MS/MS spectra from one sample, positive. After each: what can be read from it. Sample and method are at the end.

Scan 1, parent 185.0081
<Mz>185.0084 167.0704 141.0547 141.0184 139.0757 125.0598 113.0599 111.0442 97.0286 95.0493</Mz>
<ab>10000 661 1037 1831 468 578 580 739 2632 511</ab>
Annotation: [M+H]+ of C7H4O6, probably Chelidonic acid, O=C(O)c1cc(=O)cc(C(=O)O)o1. Elutes at 435 s.

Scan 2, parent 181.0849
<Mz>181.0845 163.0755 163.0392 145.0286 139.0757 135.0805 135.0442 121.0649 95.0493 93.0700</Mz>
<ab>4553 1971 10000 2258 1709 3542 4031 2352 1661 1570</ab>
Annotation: Mass differences fit H2O to 163.0755, CH2O2 to 135.0805, C2H6O to 135.0442, C2H4O2 to 121.0649. By mass alone: 135.0805 C9H11O+, 121.0649 C8H9O+, 95.0493 C6H7O+, 93.0700 C7H9+. Elutes at 440 s.

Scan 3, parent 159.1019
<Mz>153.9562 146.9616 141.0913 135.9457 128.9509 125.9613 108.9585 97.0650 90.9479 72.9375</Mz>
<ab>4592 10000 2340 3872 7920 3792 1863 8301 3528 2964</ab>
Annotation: Likely formula C8H14O3 ([M+H]+, ion C8H15O3+). Some main peaks are unassigned, so the spectrum may be mixed. Elutes at 447 s.

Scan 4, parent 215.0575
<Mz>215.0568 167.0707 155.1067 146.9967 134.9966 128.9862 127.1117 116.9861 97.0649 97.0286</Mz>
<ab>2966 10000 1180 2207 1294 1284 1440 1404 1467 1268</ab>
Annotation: By mass alone: 97.0649 C6H9O+, 97.0286 C5H5O2+. Elutes at 456 s.

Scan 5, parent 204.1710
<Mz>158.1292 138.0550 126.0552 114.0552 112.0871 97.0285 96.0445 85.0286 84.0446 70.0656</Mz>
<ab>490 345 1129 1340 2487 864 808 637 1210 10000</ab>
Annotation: Best ion formula, uncertain: C9H22N3O2+. Another ion of the same compound would help confirm this. Elutes at 461 s.
Peak formulas, by exact mass: 70.0656: C4H8N+; 84.0446: C4H6NO+; 85.0286: C4H5O2+; 96.0445: C5H6NO+; 97.0285: C5H5O2+; 112.0871: C5H10N3+ (loss of C4H12O2); 158.1292: C7H16N3O+ (loss of C2H6O)

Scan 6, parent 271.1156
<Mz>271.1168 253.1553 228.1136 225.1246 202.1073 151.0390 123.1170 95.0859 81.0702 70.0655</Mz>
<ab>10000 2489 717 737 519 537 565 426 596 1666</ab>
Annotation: By mass alone: 95.0859 C7H11+, 81.0702 C6H9+, 70.0655 C4H8N+. Commonly read as 70.0655 (proline immonium), though other structures fit. Elutes at 463 s.

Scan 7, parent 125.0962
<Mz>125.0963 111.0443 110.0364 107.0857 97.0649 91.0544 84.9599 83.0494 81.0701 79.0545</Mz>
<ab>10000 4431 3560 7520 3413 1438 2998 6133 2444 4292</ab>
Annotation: Likely formula C8H12O ([M+H]+, ion C8H13O+). Elutes at 466 s.
Peak formulas, by exact mass: 79.0545: C6H7+ (loss of C2H6O); 81.0701: C6H9+ (loss of C2H4O); 83.0494: C5H7O+ (loss of C3H6); 91.0544: C7H7+ (loss of CH6O); 97.0649: C6H9O+ (loss of C2H4); 107.0857: C8H11+ (loss of H2O); 125.0963: C8H13O+ (precursor)
Chance of each structure for C8H12O [M+H]+: 2,4-dimethylcyclohex-2-en-1-one, CC1=CC(C)CCC1=O 5%; 3,4-dimethylcyclohex-2-en-1-one, CC1=CC(=O)CCC1C 5%; 1-(5-methylcyclopenten-1-yl)ethanone, CC(=O)C1=CCCC1C 3%; 2,3-Dimethyl-2-cyclohexen-1-one, CC1=C(C)C(=O)CCC1 3%; none of these 84%

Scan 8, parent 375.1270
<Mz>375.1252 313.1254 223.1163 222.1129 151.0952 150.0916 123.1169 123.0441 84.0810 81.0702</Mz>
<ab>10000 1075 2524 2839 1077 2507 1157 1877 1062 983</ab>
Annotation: By mass alone: 150.0916 C9H12NO+, 123.1169 C9H15+, 123.0441 C7H7O2+, 84.0810 C5H10N+, 81.0702 C6H9+. Commonly read as 84.0810 (lysine or pipecolate immonium), though other structures fit. Elutes at 467 s.

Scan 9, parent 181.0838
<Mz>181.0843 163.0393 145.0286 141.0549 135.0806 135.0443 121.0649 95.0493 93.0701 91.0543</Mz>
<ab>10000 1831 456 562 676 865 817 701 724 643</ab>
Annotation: Best ion formula, uncertain: C8H14NaO3+. The call may need more than this one scan. Elutes at 471 s.

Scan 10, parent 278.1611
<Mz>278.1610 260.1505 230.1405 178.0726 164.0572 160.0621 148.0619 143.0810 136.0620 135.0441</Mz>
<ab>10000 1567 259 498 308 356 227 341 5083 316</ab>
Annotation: Best ion formula, uncertain: C13H20N5O2+. Elutes at 472 s.
Peak formulas, by exact mass: 135.0441: C8H7O2+; 136.0620: C5H6N5+; 143.0810: C6H11N2O2+; 148.0619: C6H6N5+; 160.0621: C7H6N5+; 164.0572: C6H6N5O+; 178.0726: C7H8N5O+; 230.1405: C12H16N5+ (loss of CH4O2); 260.1505: C13H18N5O+ (loss of H2O); 278.1610: C13H20N5O2+ (precursor)

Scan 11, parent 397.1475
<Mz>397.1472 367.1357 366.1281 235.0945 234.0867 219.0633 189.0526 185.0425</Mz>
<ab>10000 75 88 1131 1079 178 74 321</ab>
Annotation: Tentatively Dihydrosyringin, COc1cc(CCCO)cc(OC)c1OC1OC(CO)C(O)C(O)C1O or a related isomer (C17H26O9, [M+Na]+). Elutes at 479 s.
Peak formulas, by exact mass: 185.0425: C6H10NaO5+; 189.0526: C9H10NaO3+; 219.0633: C10H12NaO4+; 234.0867: C11H15NaO4+•; 235.0945: C11H16NaO4+; 367.1357: C16H24NaO8+ (loss of CH2O); 397.1472: C17H26NaO9+ (precursor)
Chance of each structure for C17H26O9 [M+Na]+: Dihydrosyringin, COc1cc(CCCO)cc(OC)c1OC1OC(CO)C(O)C(O)C1O 54%; none of these 46%

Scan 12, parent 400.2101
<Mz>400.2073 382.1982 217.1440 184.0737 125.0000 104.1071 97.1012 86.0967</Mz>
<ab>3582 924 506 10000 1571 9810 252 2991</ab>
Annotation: Tentatively the lipid LPC 8:0;O (C16H34NO8P, [M+H]+). Elutes at 483 s.
Peak formulas, by exact mass: 86.0967: C5H12N+; 104.1071: C5H14NO+; 125.0000: C2H6O4P+; 184.0737: C5H15NO4P+; 217.1440: C11H21O4+; 382.1982: C16H33NO7P+ (loss of H2O); 400.2073: C16H35NO8P+ (precursor)

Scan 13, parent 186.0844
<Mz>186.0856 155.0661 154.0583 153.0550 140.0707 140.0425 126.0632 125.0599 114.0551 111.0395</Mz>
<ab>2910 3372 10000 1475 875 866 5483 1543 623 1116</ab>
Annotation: Ion formula C9H13O4+; adduct and structure open. The selected precursor is its M+1 isotope peak. Elutes at 486 s.

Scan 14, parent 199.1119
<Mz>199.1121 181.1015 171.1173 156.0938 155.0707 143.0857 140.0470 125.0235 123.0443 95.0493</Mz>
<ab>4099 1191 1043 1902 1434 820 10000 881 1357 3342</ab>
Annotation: Best ion formula, uncertain: C14H15O+. Some main peaks are unassigned, so the spectrum may be mixed. Elutes at 494 s.

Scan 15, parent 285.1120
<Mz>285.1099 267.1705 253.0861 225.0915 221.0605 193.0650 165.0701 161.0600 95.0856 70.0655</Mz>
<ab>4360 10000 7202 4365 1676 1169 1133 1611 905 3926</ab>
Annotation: Mass differences fit CH4O to 253.0861, C2H4O2 to 225.0915. By mass alone: 95.0856 C7H11+, 70.0655 C4H8N+. Commonly read as 70.0655 (proline immonium), though other structures fit. Elutes at 495 s.

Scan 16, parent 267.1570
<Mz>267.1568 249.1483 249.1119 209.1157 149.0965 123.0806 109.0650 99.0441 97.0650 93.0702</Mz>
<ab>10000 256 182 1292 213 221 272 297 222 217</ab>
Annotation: Best ion formula, uncertain: C13H24NaO4+. The call may need more than this one scan. Elutes at 498 s.
Peak formulas, by exact mass: 93.0702: C7H9+; 97.0650: C6H9O+; 99.0441: C5H7O2+; 109.0650: C7H9O+; 123.0806: C8H11O+; 149.0965: C10H13O+; 209.1157: C10H18NaO3+ (loss of C3H6O); 267.1568: C13H24NaO4+ (precursor)

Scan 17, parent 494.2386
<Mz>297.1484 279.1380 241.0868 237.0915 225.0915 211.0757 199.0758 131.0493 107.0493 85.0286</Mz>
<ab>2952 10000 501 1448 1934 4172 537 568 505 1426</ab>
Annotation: Likely formula C25H32O9 ([M+NH4]+, ion C25H36NO9+). Elutes at 503 s.
Peak formulas, by exact mass: 85.0286: C4H5O2+; 107.0493: C7H7O+; 131.0493: C9H7O+; 199.0758: C13H11O2+; 211.0757: C14H11O2+; 225.0915: C15H13O2+; 237.0915: C16H13O2+; 241.0868: C15H13O3+; 297.1484: C19H21O3+

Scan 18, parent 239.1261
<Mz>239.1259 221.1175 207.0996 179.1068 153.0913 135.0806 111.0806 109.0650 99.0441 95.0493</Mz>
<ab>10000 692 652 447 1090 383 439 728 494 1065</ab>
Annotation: Best ion formula, uncertain: C11H20NaO4+. The call may need more than this one scan. Elutes at 519 s.
Peak formulas, by exact mass: 95.0493: C6H7O+; 99.0441: C5H7O2+; 109.0650: C7H9O+; 111.0806: C7H11O+; 135.0806: C9H11O+; 153.0913: C9H13O2+ (loss of C2H7NaO2); 179.1068: C11H15O2+ (loss of H5NaO2); 207.0996: C10H16NaO3+ (loss of CH4O); 239.1259: C11H20NaO4+ (precursor)

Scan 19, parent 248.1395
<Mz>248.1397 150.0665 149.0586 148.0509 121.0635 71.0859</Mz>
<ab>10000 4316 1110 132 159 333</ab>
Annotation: [M+H]+ of C13H17N3O2; best candidate, uncertain: 3,N4-4-Oxo-(2E)-nonenal-cytosine, CCCCCC(=O)Cc1cnc2cc[nH]c(=O)n12. Elutes at 519 s.
Peak formulas, by exact mass: 71.0859: C5H11+; 149.0586: C7H7N3O+•; 150.0665: C7H8N3O+ (loss of C6H10O); 248.1397: C13H18N3O2+ (precursor)
Chance of each structure for C13H17N3O2 [M+H]+: 3,N4-4-Oxo-(2E)-nonenal-cytosine, CCCCCC(=O)Cc1cnc2cc[nH]c(=O)n12 51%; N-(2-oxo-1,3-dihydrobenzimidazol-5-yl)hexanamide, CCCCCC(=O)Nc1ccc2[nH]c(=O)[nH]c2c1 5%; none of these 44%

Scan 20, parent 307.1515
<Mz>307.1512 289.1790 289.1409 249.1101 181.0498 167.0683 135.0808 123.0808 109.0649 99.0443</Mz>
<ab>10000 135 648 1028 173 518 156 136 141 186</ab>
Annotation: Likely formula C15H24O5 ([M+Na]+, ion C15H24NaO5+). Elutes at 523 s.
Peak formulas, by exact mass: 99.0443: C5H7O2+; 109.0649: C7H9O+; 123.0808: C8H11O+; 135.0808: C9H11O+; 167.0683: C7H12NaO3+; 181.0498: C9H9O4+; 249.1101: C12H18NaO4+ (loss of C3H6O); 289.1409: C15H22NaO4+ (loss of H2O); 307.1512: C15H24NaO5+ (precursor)

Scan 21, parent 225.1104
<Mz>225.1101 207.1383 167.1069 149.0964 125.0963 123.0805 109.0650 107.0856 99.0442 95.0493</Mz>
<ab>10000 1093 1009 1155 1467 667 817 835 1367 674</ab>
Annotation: Best ion formula, uncertain: C10H18NaO4+. The call may need more than this one scan. Elutes at 526 s.
Peak formulas, by exact mass: 95.0493: C6H7O+; 99.0442: C5H7O2+; 107.0856: C8H11+; 109.0650: C7H9O+; 123.0805: C8H11O+; 125.0963: C8H13O+; 149.0964: C10H13O+ (loss of H5NaO3); 167.1069: C10H15O2+ (loss of H3NaO2); 225.1101: C10H18NaO4+ (precursor)

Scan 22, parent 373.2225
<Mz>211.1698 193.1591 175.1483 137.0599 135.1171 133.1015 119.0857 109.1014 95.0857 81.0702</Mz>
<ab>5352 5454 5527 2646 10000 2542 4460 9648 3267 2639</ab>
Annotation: Likely formula C19H32O7 ([M+H]+, ion C19H33O7+). Elutes at 528 s.
Peak formulas, by exact mass: 81.0702: C6H9+; 95.0857: C7H11+; 109.1014: C8H13+; 119.0857: C9H11+; 133.1015: C10H13+; 135.1171: C10H15+; 137.0599: C8H9O2+; 175.1483: C13H19+; 193.1591: C13H21O+; 211.1698: C13H23O2+
Chance of each structure for C19H32O7 [M+H]+: CC1=CC(=O)CC(C)(C)C1CCC(C)OC1OC(CO)C(O)C(O)C1O 12%; none of these 88%

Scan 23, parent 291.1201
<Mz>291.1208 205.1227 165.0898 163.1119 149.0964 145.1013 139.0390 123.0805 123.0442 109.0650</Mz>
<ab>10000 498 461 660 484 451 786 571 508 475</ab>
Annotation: Best ion formula, uncertain: C14H20NaO5+. Elutes at 530 s.
Peak formulas, by exact mass: 109.0650: C7H9O+; 123.0442: C7H7O2+; 123.0805: C8H11O+; 139.0390: C7H7O3+; 145.1013: C11H13+; 149.0964: C10H13O+; 163.1119: C11H15O+; 165.0898: C8H14NaO2+; 205.1227: C13H17O2+ (loss of CH3NaO3); 291.1208: C14H20NaO5+ (precursor)

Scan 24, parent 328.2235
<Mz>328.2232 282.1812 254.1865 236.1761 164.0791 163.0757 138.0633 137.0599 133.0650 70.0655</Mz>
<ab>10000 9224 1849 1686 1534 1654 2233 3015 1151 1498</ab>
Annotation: Likely formula C16H29N3O4 ([M+H]+, ion C16H30N3O4+). Elutes at 549 s.
Peak formulas, by exact mass: 70.0655: C4H8N+; 133.0650: C9H9O+; 137.0599: C8H9O2+; 163.0757: C10H11O2+; 236.1761: C13H22N3O+ (loss of C3H8O3); 254.1865: C13H24N3O2+ (loss of C3H6O2); 282.1812: C14H24N3O3+ (loss of C2H6O); 328.2232: C16H30N3O4+ (precursor)

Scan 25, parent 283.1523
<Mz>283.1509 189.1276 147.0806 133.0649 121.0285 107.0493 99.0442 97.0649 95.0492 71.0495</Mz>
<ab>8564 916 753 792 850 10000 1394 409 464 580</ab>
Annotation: Best ion formula, uncertain: C13H24NaO5+. Another ion of the same compound would help confirm this. Elutes at 549 s.
Peak formulas, by exact mass: 71.0495: C4H7O+; 95.0492: C6H7O+; 97.0649: C6H9O+; 99.0442: C5H7O2+; 107.0493: C7H7O+; 121.0285: C7H5O2+; 133.0649: C9H9O+; 147.0806: C10H11O+; 189.1276: C13H17O+ (loss of H7NaO4); 283.1509: C13H24NaO5+ (precursor)

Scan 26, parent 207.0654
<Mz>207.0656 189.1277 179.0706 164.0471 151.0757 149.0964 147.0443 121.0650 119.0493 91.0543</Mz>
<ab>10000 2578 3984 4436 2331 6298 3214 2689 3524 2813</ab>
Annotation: Ion formula C11H11O4+; adduct and structure open. Elutes at 549 s.
Peak formulas, by exact mass: 91.0543: C7H7+; 119.0493: C8H7O+ (loss of C3H4O3); 121.0650: C8H9O+ (loss of C3H2O3); 147.0443: C9H7O2+ (loss of C2H4O2); 151.0757: C9H11O2+ (loss of C2O2); 164.0471: C9H8O3+•; 179.0706: C10H11O3+ (loss of CO); 207.0656: C11H11O4+ (precursor)

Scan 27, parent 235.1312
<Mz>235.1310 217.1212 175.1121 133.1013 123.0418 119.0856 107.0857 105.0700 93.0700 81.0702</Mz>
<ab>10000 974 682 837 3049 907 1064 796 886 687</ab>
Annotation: Best ion formula, uncertain: C12H20NaO3+. Another ion of the same compound would help confirm this. Elutes at 552 s.
Peak formulas, by exact mass: 81.0702: C6H9+; 93.0700: C7H9+; 105.0700: C8H9+; 107.0857: C8H11+; 119.0856: C9H11+; 123.0418: C5H8NaO2+; 133.1013: C10H13+; 175.1121: C12H15O+ (loss of H5NaO2); 217.1212: C12H18NaO2+ (loss of H2O); 235.1310: C12H20NaO3+ (precursor)

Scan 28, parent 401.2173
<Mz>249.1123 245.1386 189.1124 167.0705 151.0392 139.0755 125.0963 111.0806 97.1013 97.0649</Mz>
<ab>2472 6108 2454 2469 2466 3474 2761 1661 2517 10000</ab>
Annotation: Best ion formula, uncertain: C20H33O8+. The call may need more than this one scan. Elutes at 557 s.
Peak formulas, by exact mass: 97.0649: C6H9O+; 97.1013: C7H13+; 111.0806: C7H11O+; 125.0963: C8H13O+; 139.0755: C8H11O2+; 151.0392: C8H7O3+; 167.0705: C9H11O3+; 189.1124: C9H17O4+; 245.1386: C12H21O5+

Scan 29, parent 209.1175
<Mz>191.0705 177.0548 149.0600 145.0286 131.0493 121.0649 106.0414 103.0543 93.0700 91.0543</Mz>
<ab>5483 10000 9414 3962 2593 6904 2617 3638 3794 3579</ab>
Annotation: Ion formula C12H17O3+; adduct and structure open. Elutes at 557 s.
Peak formulas, by exact mass: 91.0543: C7H7+; 93.0700: C7H9+; 103.0543: C8H7+; 106.0414: C7H6O+•; 121.0649: C8H9O+ (loss of C4H8O2); 131.0493: C9H7O+ (loss of C3H10O2); 149.0600: C9H9O2+ (loss of C3H8O)

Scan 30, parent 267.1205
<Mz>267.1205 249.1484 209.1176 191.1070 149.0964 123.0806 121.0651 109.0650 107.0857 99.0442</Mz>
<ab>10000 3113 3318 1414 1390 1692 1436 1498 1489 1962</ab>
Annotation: Likely formula C12H20O5 ([M+Na]+, ion C12H20NaO5+). Elutes at 557 s.
Peak formulas, by exact mass: 99.0442: C5H7O2+; 107.0857: C8H11+; 109.0650: C7H9O+; 121.0651: C8H9O+; 123.0806: C8H11O+; 149.0964: C10H13O+; 191.1070: C12H15O2+ (loss of H5NaO3); 209.1176: C12H17O3+ (loss of H3NaO2); 267.1205: C12H20NaO5+ (precursor)

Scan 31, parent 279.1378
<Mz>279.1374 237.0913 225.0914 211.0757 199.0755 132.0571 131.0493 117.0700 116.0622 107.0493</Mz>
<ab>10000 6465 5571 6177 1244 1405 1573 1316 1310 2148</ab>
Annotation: Likely formula C19H18O2 ([M+H]+, ion C19H19O2+). Elutes at 559 s.
Peak formulas, by exact mass: 107.0493: C7H7O+; 116.0622: C9H8+•; 117.0700: C9H9+; 131.0493: C9H7O+; 132.0571: C9H8O+•; 199.0755: C13H11O2+ (loss of C6H8); 211.0757: C14H11O2+ (loss of C5H8); 225.0914: C15H13O2+ (loss of C4H6); 237.0913: C16H13O2+ (loss of C3H6); 279.1374: C19H19O2+ (precursor)
Chance of each structure: Oc1ccc2cc1Oc1ccc(cc1)CCC=CC=CC2 as [M+H]+ 13%; Oc1ccc2cc1Oc1ccc(cc1)CCC=CC(O)CC2 as [M+H-H2O]+ 4%; none of these 83%

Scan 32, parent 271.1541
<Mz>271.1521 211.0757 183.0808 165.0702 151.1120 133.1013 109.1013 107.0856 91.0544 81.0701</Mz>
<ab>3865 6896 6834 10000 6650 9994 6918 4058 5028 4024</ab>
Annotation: Ion formula C14H23O5+; adduct and structure open. Elutes at 561 s.
Peak formulas, by exact mass: 81.0701: C6H9+; 91.0544: C7H7+; 107.0856: C8H11+; 109.1013: C8H13+; 133.1013: C10H13+; 151.1120: C10H15O+; 183.0808: C13H11O+ (loss of CH12O4); 271.1521: C14H23O5+ (precursor)

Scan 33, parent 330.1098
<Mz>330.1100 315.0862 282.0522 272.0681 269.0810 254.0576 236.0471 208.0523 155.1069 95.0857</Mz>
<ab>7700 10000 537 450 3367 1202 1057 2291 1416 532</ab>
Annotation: By mass alone: 155.1069 C9H15O2+, 95.0857 C7H11+. Candidate ion formulas, none certain: C14H21NO6P+, score 0.45; C16H16N3O5+, score 0.09. Elutes at 568 s.

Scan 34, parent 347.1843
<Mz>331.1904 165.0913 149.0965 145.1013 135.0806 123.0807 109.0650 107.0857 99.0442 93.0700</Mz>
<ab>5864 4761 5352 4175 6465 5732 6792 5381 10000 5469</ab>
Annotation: Best ion formula, uncertain: C18H28NaO5+. Another ion of the same compound would help confirm this. Elutes at 573 s.
Peak formulas, by exact mass: 93.0700: C7H9+; 99.0442: C5H7O2+; 107.0857: C8H11+; 109.0650: C7H9O+; 123.0807: C8H11O+; 135.0806: C9H11O+; 145.1013: C11H13+; 149.0965: C10H13O+; 165.0913: C10H13O2+

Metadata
Sample origin: Solanum lycopersicum
MS platform: Q Exactive
Study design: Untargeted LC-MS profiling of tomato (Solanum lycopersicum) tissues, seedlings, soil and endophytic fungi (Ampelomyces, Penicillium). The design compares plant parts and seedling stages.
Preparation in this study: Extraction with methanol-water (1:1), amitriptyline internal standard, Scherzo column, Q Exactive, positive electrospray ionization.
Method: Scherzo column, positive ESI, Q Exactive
Material: Seed
Extract: methanol-water (1:1)
Study: Tomato Endophyte Positive Mode
Accession: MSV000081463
